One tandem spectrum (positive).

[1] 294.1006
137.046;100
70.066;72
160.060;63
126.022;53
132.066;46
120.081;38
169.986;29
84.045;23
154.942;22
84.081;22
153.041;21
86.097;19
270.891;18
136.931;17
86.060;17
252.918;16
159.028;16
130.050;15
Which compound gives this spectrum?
Low-mass fragments fit 132.066 C5H10NO3+, 130.050 C5H8NO3+, 120.081 C8H10N+, 86.097 C5H12N+, 86.060 C4H8NO+, 84.081 C5H10N+, 84.045 C4H6NO+, 70.066 C4H8N+. Retention time: 33 s.

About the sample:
Source: Mus musculus
MS platform: Q Exactive
This injection: latitude and longitude as deposited: 35.19 N, 97.44 W; material: heart slices; extract: methanol-water (1:1); method: C8 column, positive mode, Q Exactive
Title: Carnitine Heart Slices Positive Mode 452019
